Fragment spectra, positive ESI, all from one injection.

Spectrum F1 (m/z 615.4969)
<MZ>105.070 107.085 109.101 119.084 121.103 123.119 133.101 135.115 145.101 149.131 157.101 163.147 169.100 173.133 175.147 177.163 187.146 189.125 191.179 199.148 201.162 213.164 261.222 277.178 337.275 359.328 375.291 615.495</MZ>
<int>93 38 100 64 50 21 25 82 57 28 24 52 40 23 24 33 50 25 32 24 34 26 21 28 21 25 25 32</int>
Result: Tentative composition C39H67O5+. Estimated probability 0.68. It comes off at 17.2 min.
Peak assignments: 105.070 = C8H9+ | 107.085 = C8H11+ | 109.101 = C8H13+ | 145.101 = C11H13+ | 149.131 = C11H17+ | 157.101 = C12H13+ | 163.147 = C12H19+ | 173.133 = C13H17+ | 175.147 = C13H19+ | 177.163 = C13H21+ | 187.146 = C14H19+ | 191.179 = C14H23+ | 199.148 = C15H19+ | 201.162 = C15H21+ | 213.164 = C16H21+ | 277.178 = C17H25O3+ | 359.328 = C25H43O+ | 615.495 = C39H67O5+ precursor

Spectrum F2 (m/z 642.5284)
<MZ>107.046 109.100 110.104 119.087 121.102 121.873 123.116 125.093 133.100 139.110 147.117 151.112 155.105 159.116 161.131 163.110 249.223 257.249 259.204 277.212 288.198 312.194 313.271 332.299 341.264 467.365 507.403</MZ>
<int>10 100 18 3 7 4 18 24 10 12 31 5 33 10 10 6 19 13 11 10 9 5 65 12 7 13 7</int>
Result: By mass alone: 161.131 C12H17+, 159.116 C12H15+, 151.112 C10H15O+, 147.117 C11H15+, 123.116 C9H15+. It comes off at 17.2 min.

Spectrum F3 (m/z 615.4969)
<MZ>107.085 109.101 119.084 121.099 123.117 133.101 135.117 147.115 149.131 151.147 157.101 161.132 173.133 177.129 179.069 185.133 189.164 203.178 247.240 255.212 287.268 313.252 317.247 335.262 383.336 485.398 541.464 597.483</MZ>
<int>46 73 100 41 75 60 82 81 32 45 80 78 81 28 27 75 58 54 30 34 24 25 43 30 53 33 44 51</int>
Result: Tentative composition C39H67O5+. Estimated probability 0.81. It comes off at 17.2 min.
Peak assignments: 107.085 = C8H11+ | 109.101 = C8H13+ | 119.084 = C9H11+ | 123.117 = C9H15+ | 135.117 = C10H15+ | 151.147 = C11H19+ | 157.101 = C12H13+ | 161.132 = C12H17+ | 173.133 = C13H17+ | 179.069 = C10H11O3+ | 189.164 = C14H21+ | 203.178 = C15H23+ | 247.240 = C18H31+ | 313.252 = C22H33O+ | 317.247 = C21H33O2+ | 485.398 = C32H53O3+ | 597.483 = C39H65O4+ loss of H2O

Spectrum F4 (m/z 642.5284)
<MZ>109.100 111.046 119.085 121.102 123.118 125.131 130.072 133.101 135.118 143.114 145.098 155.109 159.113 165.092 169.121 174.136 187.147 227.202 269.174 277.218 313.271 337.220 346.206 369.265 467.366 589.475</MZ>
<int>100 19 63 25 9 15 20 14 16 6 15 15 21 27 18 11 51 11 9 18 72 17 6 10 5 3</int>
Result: Tentative composition C37H72NO7+. Estimated probability 0.61. It comes off at 17.3 min.
Peak assignments: 109.100 = C8H13+ | 119.085 = C9H11+ | 169.121 = C10H17O2+ | 187.147 = C14H19+ | 269.174 = C15H25O4+ | 313.271 = C19H37O3+ | 337.220 = C16H33O7+
Ranked candidates for C37H68O7 [M+NH4]+: Squamoxinone, CCCCCCCCCCCCC(O)C1CCC(C(O)CCCCCC(O)CCCCCCC2CC(CC(C)=O)C(=O)O2)O1, p=0.11 | Rollinecin a, CCCCCCCCCCCCC(O)C1CCC(C(O)CCC(O)CCCCCCCCCC(O)CC2=CC(C)OC2=O)O1, p=0.06 | annoglacin B, CCCCCCCCCCCCC(O)C1CCC(C(O)CCCCC(O)CCCCCCCC(O)CC2=CC(C)OC2=O)O1, p=0.05 | none of these, p=0.78

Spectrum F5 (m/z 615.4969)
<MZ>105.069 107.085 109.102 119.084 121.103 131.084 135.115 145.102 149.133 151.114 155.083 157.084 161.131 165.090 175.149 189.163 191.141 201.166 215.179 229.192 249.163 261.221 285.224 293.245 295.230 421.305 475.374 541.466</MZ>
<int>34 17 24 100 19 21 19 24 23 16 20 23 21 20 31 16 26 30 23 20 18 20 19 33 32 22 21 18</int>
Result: Tentative composition C39H67O5+. It comes off at 17.3 min.

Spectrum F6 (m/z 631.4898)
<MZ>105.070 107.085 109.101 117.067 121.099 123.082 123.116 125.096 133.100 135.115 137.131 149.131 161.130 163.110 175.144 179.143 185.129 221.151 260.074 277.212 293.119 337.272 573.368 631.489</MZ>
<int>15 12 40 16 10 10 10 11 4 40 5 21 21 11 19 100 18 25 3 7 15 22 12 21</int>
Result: By mass alone: 149.131 C11H17+, 125.096 C8H13O+, 123.116 C9H15+, 109.101 C8H13+, 107.085 C8H11+, 105.070 C8H9+. It comes off at 17.3 min.

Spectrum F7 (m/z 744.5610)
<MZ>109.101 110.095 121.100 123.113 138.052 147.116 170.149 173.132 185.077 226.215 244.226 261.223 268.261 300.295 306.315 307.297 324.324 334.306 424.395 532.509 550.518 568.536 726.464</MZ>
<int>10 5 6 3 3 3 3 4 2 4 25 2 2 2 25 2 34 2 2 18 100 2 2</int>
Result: Ion C41H78NO10+, likely [M+H]+ of C41H77NO10; structure open. Likely class: Sphingolipids. Estimated probability 0.90. It comes off at 17.3 min.
Peak assignments: 109.101 = C8H13+ | 173.132 = C13H17+ | 226.215 = C14H28NO+ | 244.226 = C14H30NO2+ | 306.315 = C21H40N+ | 324.324 = C21H42NO+ | 532.509 = C35H66NO2+ | 550.518 = C35H68NO3+
Ranked candidates for C41H77NO10 [M+H]+: CCCCCCCCCCCCC(O)C(=O)NC(COC1OC(C(=O)O)C(O)C(O)C1O)C(O)CCCCCCCCCC1CC1CCCCCC, p=0.50 | none of these, p=0.50

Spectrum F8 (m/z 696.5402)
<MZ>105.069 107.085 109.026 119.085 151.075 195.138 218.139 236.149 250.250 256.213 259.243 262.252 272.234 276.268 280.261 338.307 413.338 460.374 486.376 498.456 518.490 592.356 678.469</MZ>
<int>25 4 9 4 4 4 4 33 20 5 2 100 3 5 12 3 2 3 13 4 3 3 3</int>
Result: Composition C40H74NO8+; not identified further. Likely class: Sphingolipids. Estimated probability 0.99. It comes off at 17.3 min.
Peak assignments: 105.069 = C8H9+ | 107.085 = C8H11+ | 119.085 = C9H11+ | 195.138 = C12H19O2+ | 218.139 = C10H20NO4+ | 236.149 = C10H22NO5+ | 262.252 = C18H32N+ | 276.268 = C19H34N+ | 486.376 = C27H52NO6+

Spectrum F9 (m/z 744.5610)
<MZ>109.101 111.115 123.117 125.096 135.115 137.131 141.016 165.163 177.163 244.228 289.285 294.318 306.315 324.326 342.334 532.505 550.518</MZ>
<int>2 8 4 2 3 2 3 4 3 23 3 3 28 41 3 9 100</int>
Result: Ion C41H78NO10+, likely [M+H]+ of C41H77NO10; structure open. Likely class: Sphingolipids. Estimated probability 0.90. It comes off at 17.3 min.
Peak assignments: 244.228 = C14H30NO2+ | 306.315 = C21H40N+ | 324.326 = C21H42NO+ | 532.505 = C35H66NO2+ | 550.518 = C35H68NO3+
Ranked candidates for C41H77NO10 [M+H]+: CCCCCCCCCCCCC(O)C(=O)NC(COC1OC(C(=O)O)C(O)C(O)C1O)C(O)CCCCCCCCCC1CC1CCCCCC, p=0.50 | none of these, p=0.50

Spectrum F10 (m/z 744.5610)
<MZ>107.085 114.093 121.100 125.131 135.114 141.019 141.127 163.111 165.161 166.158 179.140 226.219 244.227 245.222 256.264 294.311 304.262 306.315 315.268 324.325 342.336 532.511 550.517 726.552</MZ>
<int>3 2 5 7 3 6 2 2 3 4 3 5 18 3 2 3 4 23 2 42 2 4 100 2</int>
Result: Ion C41H78NO10+, likely [M+H]+ of C41H77NO10; structure open. Likely class: Sphingolipids. Estimated probability 0.89. It comes off at 17.4 min.
Peak assignments: 141.019 = C6H5O4+ | 166.158 = C11H20N+ | 244.227 = C14H30NO2+ | 306.315 = C21H40N+ | 324.325 = C21H42NO+ | 550.517 = C35H68NO3+
Ranked candidates for C41H77NO10 [M+H]+: CCCCCCCCCCCCC(O)C(=O)NC(COC1OC(C(=O)O)C(O)C(O)C1O)C(O)CCCCCCCCCC1CC1CCCCCC, p=0.50 | none of these, p=0.50

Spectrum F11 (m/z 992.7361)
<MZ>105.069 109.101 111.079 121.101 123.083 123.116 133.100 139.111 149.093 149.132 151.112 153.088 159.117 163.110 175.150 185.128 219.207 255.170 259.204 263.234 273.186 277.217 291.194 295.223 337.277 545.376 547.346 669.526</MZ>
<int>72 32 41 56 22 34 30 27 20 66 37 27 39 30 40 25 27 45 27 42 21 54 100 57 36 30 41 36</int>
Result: By mass alone: 159.117 C12H15+, 151.112 C10H15O+, 149.132 C11H17+, 123.116 C9H15+, 109.101 C8H13+, 105.069 C8H9+. It comes off at 17.4 min.

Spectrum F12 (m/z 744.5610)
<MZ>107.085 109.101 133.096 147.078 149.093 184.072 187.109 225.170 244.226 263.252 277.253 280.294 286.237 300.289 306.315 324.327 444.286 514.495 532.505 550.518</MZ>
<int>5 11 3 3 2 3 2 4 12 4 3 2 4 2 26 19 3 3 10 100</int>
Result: Ion C41H78NO10+, likely [M+H]+ of C41H77NO10; structure open. Likely class: Sphingolipids. Estimated probability 0.89. It comes off at 17.4 min.
Peak assignments: 107.085 = C8H11+ | 109.101 = C8H13+ | 244.226 = C14H30NO2+ | 286.237 = C16H32NO3+ | 306.315 = C21H40N+ | 532.505 = C35H66NO2+ | 550.518 = C35H68NO3+
Ranked candidates for C41H77NO10 [M+H]+: CCCCCCCCCCCCC(O)C(=O)NC(COC1OC(C(=O)O)C(O)C(O)C1O)C(O)CCCCCCCCCC1CC1CCCCCC, p=0.50 | none of these, p=0.50

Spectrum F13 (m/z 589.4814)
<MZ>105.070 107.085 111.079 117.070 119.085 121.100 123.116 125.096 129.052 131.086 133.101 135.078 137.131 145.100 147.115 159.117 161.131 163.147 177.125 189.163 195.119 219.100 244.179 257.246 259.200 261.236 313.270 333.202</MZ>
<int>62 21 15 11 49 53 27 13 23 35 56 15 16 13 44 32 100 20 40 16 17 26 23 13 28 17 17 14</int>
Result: Tentative composition C37H65O5+. Estimated probability 0.60. It comes off at 17.4 min.
Peak assignments: 105.070 = C8H9+ | 107.085 = C8H11+ | 117.070 = C9H9+ | 119.085 = C9H11+ | 123.116 = C9H15+ | 125.096 = C8H13O+ | 131.086 = C10H11+ | 145.100 = C11H13+ | 159.117 = C12H15+ | 161.131 = C12H17+ | 163.147 = C12H19+ | 189.163 = C14H21+ | 219.100 = C13H15O3+ | 257.246 = C16H33O2+

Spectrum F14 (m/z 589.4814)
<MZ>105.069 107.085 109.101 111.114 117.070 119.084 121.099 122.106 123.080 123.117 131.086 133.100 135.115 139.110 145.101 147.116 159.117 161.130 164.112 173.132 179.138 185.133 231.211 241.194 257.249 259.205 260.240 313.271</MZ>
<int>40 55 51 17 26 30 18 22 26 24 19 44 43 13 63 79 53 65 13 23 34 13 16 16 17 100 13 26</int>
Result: Tentative composition C37H65O5+. It comes off at 17.4 min.
Peak assignments: 105.069 = C8H9+ | 107.085 = C8H11+ | 109.101 = C8H13+ | 117.070 = C9H9+ | 123.080 = C8H11O+ | 135.115 = C10H15+ | 145.101 = C11H13+ | 147.116 = C11H15+ | 159.117 = C12H15+ | 173.132 = C13H17+ | 231.211 = C17H27+ | 241.194 = C18H25+ | 259.205 = C18H27O+ | 313.271 = C19H37O3+

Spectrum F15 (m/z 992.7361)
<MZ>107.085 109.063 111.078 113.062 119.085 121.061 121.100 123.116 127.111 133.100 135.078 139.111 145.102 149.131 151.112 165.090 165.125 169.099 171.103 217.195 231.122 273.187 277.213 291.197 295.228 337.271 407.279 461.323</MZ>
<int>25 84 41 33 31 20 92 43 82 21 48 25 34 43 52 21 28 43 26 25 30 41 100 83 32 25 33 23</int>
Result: By mass alone: 151.112 C10H15O+, 149.131 C11H17+, 123.116 C9H15+, 119.085 C9H11+, 107.085 C8H11+. It comes off at 17.4 min.

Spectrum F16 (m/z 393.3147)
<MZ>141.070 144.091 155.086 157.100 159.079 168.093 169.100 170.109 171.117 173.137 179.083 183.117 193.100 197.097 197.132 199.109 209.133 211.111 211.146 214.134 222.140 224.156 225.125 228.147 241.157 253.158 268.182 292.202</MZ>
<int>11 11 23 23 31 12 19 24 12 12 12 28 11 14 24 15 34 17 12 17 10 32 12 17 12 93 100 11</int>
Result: Ion C28H41O+, likely [M+H]+ of C28H40O; structure open. Estimated probability 0.70. It comes off at 17.4 min.
Peak assignments: 141.070 = C11H9+ | 157.100 = C12H13+ | 168.093 = C13H12+• | 169.100 = C13H13+ | 170.109 = C13H14+• | 171.117 = C13H15+ | 183.117 = C14H15+ | 193.100 = C15H13+ | 197.132 = C15H17+ | 209.133 = C16H17+ | 211.111 = C15H15O+ | 214.134 = C15H18O+• | 222.140 = C17H18+• | 224.156 = C17H20+• | 241.157 = C17H21O+ | 253.158 = C18H21O+ | 268.182 = C19H24O+•
Ranked candidates for C28H40O [M+H]+: Ergosta-4,6,8(14),22-tetraen-3-one, CC(C)C(C)C=CC(C)C1CCC2=C3C=CC4=CC(=O)CCC4(C)C3CCC21C, p=0.41 | none of these, p=0.59

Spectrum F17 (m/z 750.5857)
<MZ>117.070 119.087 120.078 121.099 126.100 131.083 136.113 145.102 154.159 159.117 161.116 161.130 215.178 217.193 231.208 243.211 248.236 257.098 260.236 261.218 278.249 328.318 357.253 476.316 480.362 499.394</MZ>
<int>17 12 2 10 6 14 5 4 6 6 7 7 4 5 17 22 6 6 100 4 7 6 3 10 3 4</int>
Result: Probably HexCer 38:4;O2, C44H79NO8, as [M+H]+. Estimated probability 0.75. It comes off at 17.4 min.
Peak assignments: 117.070 = C9H9+ | 154.159 = C10H20N+ | 159.117 = C12H15+ | 161.116 = C8H17O3+ | 215.178 = C16H23+ | 217.193 = C16H25+ | 243.211 = C18H27+ | 248.236 = C17H30N+ | 260.236 = C18H30N+ | 328.318 = C20H42NO2+

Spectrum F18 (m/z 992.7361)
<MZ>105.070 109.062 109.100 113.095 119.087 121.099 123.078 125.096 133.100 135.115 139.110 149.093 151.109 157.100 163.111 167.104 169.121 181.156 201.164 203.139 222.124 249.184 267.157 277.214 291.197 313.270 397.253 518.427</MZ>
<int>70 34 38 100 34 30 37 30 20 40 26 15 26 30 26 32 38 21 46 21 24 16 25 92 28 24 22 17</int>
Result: By mass alone: 157.100 C12H13+, 125.096 C8H13O+, 105.070 C8H9+. It comes off at 17.4 min.

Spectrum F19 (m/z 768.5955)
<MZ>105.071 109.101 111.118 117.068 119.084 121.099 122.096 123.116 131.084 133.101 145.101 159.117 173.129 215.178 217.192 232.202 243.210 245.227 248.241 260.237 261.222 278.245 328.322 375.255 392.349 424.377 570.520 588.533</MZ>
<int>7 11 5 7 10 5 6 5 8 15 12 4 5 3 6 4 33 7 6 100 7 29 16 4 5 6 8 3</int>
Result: A weak lead: HexCer 38:3;O3, C44H81NO9, [M+H]+. Estimated probability 0.81. It comes off at 17.5 min.
Peak assignments: 109.101 = C8H13+ | 122.096 = C8H12N+ | 123.116 = C9H15+ | 145.101 = C11H13+ | 159.117 = C12H15+ | 243.210 = C18H27+ | 260.237 = C18H30N+ | 278.245 = C18H32NO+ | 392.349 = C25H46NO2+ | 424.377 = C26H50NO3+

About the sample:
Organism or sample type: Oldenlandia diffusa
Mass spectrometer: 6545 Q-TOF LC/MS
Preparation in this study: 50% ethanol extract; LC-Q-TOF (Agilent 6545), positive ion mode, data-dependent acquisition.
This injection: extract: 50% ethanol; material: herbal medicine (traditional Chinese medicine) extract
Title: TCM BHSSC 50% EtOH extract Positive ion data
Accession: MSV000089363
